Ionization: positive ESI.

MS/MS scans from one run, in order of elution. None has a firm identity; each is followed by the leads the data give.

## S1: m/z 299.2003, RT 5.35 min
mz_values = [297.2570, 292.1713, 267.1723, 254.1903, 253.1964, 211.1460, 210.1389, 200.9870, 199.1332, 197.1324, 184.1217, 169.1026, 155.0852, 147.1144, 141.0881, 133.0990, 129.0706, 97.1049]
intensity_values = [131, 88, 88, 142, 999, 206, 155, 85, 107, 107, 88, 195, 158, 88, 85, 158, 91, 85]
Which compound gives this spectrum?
Small ions: 155.0852 C12H11+, 129.0706 C10H9+.

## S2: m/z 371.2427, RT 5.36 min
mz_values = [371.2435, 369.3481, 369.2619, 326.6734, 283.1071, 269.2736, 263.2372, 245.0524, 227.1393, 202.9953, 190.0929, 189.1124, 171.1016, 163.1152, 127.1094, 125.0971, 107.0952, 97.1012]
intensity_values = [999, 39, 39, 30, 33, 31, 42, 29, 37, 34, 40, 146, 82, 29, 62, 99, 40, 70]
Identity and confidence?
Tentative composition C20H35O6+.

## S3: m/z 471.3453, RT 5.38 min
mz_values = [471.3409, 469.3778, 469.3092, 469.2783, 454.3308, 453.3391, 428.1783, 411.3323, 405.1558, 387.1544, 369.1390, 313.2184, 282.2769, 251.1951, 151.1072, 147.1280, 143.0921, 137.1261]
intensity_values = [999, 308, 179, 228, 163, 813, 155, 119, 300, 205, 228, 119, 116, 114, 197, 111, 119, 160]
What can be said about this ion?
Small ions: 151.1072 C5H15N2O3+, 143.0921 C5H11N4O+.

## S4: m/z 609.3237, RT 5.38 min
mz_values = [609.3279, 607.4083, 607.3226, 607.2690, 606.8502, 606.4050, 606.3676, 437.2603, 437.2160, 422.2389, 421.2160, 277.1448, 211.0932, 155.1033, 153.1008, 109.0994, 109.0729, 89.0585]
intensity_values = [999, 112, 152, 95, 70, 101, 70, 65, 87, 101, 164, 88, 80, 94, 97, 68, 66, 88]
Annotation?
Tentative composition C30H50NaO11+. Another ion of the same compound would help confirm this.

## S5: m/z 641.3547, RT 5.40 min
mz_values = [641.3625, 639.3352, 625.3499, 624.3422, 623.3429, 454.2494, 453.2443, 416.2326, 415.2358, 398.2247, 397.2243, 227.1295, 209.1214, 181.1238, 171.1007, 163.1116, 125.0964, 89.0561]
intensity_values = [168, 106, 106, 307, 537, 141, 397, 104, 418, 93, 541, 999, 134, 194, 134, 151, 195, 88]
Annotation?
Tentative composition C33H53O12+. Another ion of the same compound would help confirm this.

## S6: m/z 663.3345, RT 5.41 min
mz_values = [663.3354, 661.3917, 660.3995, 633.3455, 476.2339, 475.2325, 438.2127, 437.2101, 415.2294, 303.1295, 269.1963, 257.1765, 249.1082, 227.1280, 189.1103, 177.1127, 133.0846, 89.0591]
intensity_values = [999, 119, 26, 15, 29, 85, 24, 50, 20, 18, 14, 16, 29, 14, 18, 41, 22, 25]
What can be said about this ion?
Tentative composition C33H52NaO12+. A better scan would help confirm this.

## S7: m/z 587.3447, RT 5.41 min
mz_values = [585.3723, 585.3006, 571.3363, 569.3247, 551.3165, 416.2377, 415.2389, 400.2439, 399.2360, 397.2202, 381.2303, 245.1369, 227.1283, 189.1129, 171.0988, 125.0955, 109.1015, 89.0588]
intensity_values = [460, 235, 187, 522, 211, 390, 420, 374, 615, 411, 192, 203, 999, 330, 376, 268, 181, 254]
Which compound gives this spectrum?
Tentative composition C30H51O11+. A better scan would help confirm this.

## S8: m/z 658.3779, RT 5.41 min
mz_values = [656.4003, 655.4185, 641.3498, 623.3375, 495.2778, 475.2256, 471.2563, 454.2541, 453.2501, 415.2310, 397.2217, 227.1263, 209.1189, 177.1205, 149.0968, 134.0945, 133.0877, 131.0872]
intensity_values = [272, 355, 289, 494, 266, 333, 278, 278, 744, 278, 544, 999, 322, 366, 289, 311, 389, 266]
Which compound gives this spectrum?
Tentative composition C33H56NO12+. A better scan would help confirm this.

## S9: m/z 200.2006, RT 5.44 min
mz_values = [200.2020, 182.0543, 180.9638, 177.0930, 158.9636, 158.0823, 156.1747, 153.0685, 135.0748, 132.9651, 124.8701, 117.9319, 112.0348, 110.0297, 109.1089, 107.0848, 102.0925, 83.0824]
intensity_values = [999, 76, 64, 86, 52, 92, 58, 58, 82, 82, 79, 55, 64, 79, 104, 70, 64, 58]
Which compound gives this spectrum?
Tentative composition C12H26NO+.

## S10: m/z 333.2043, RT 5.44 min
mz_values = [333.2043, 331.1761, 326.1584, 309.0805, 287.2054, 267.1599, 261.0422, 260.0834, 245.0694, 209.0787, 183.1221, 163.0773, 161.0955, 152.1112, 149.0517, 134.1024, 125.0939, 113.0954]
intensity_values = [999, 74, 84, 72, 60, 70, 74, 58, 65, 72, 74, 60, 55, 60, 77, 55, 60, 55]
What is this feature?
Tentative composition C20H29O4+. A better scan would help confirm this.

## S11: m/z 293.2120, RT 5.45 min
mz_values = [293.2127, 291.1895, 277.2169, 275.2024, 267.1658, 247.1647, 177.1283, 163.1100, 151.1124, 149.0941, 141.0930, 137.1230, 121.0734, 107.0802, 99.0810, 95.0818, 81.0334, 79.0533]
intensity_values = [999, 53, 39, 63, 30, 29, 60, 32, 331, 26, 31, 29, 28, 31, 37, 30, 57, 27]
ion = ["precursor", "", "", "", "", "", "C12H17O+", "", "C10H15O+", "", "", "", "", "", "C6H11O+", "", "C5H5O+", "C6H7+"]
What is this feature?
Tentative composition C18H29O3+.
Ranked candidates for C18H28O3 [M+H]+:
  Mueggelone, CCC=CCC1OC1C=CC1CCCCCCCC(=O)O1: 8%
  12,13(S)-EOTrE, CCC=CCC1OC1=CC=CCCCCCCCC(=O)O: 7%
  not listed: 85%

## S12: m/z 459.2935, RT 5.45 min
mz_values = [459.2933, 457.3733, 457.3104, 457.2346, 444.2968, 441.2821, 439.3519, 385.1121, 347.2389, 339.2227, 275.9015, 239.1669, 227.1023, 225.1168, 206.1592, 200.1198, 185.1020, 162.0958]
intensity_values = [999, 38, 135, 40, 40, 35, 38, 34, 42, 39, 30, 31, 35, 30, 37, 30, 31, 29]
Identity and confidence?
Neutral losses: H2O to 441.2821.

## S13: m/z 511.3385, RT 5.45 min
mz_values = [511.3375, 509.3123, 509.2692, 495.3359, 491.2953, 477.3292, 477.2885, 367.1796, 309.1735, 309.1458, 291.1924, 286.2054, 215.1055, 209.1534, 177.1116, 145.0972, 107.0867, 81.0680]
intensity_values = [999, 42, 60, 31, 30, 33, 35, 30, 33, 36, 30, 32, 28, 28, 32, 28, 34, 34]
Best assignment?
Tentative composition C30H48NaO5+. A better scan would help confirm this.

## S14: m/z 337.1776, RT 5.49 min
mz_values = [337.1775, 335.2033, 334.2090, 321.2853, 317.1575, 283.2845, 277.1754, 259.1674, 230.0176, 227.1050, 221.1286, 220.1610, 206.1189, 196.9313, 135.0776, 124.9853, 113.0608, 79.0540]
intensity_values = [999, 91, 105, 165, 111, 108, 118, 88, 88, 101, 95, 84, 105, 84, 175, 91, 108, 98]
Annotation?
Tentative composition C20H26NaO3+.

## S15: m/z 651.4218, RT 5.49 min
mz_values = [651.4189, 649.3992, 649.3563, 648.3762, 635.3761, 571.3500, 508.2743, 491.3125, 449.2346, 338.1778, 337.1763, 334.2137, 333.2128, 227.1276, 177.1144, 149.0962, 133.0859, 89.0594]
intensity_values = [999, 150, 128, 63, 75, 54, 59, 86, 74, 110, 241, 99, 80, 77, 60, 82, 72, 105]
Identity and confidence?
Small ions: 149.0962 C10H13O+, 133.0859 C6H13O3+, 89.0594 C4H9O2+.

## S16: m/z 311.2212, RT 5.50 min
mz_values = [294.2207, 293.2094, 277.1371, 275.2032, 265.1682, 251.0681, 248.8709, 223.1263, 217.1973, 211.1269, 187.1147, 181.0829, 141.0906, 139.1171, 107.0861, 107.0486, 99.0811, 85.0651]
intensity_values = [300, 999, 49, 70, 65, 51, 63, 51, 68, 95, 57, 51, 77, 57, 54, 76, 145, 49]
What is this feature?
Ion C18H31O4+, likely [M+H]+ of C18H30O4; structure open.

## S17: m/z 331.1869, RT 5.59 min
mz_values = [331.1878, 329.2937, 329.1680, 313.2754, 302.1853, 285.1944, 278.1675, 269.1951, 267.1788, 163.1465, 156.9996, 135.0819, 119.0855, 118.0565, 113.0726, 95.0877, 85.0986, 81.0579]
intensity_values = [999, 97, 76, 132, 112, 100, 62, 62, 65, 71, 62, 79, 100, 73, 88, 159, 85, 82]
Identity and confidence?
Tentative composition C18H28NaO4+. A better scan would help confirm this.

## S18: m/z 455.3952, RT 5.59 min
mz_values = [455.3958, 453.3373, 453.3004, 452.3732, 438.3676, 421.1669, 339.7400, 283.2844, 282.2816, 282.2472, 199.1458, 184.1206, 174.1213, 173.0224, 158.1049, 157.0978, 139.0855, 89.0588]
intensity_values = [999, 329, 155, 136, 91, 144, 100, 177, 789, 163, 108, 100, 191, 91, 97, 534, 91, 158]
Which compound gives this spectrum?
Neutral losses: NH3 to 438.3676.

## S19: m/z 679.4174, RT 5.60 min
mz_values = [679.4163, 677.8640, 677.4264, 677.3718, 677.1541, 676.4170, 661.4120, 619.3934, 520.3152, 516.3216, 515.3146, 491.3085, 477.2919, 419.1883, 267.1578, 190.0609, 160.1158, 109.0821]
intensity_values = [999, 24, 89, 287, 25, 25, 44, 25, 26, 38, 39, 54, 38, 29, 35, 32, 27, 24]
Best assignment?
Tentative composition C39H60NaO8+. A better scan would help confirm this.

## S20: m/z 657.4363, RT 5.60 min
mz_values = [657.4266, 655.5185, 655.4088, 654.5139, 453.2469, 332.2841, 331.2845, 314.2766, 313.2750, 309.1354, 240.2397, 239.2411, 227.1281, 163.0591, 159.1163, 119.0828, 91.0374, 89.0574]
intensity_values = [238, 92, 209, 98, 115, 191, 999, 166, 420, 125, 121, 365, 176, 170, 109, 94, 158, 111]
ion = ["", "", "", "", "C24H37O8+", "", "C19H39O4+", "", "C19H37O3+", "", "", "", "C12H19O4+", "", "C12H15+", "", "", ""]
Which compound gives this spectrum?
Tentative composition C39H61O8+. Another ion of the same compound would help confirm this.

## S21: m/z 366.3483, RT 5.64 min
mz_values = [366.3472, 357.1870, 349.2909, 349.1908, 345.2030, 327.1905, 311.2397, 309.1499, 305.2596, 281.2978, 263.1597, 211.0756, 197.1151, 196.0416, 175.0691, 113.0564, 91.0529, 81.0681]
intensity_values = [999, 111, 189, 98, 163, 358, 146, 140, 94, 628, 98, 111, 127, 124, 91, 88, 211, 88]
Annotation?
Tentative composition C22H44N3O+. Another ion of the same compound would help confirm this.

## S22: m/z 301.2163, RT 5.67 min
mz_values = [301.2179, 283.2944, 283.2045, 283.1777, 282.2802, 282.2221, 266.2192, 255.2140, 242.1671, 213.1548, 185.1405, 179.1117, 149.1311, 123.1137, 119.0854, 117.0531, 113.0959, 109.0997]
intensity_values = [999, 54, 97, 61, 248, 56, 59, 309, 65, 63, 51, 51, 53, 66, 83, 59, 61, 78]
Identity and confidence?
The ion is C20H29O2+.

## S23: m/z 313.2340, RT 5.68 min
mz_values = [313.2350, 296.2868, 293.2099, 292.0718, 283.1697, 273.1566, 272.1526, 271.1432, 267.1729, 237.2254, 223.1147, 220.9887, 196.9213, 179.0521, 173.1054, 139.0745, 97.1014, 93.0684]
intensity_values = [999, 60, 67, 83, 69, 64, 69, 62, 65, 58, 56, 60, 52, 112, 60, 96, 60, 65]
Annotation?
Tentative composition C16H34NaO4+. Another ion of the same compound would help confirm this.

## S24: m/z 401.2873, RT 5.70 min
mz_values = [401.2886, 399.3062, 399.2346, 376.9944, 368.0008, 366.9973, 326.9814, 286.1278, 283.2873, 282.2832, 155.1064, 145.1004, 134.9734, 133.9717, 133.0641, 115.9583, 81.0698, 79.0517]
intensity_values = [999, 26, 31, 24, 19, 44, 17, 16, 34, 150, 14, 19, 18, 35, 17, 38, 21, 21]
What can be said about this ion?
Tentative composition C20H42NaO6+. Another ion of the same compound would help confirm this.

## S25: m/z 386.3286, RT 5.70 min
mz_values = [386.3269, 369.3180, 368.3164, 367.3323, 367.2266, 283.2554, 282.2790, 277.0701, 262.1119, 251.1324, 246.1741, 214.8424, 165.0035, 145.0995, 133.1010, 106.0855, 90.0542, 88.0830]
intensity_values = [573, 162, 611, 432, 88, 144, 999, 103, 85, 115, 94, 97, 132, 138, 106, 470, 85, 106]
ion = ["precursor", "", "C22H42NO3+ (loss of H2O)", "", "", "", "C18H36NO+", "", "", "", "", "", "", "", "C10H13+", "C4H12NO2+", "C3H8NO2+", ""]
What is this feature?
The ion is C22H44NO4+. A better scan would help confirm this.
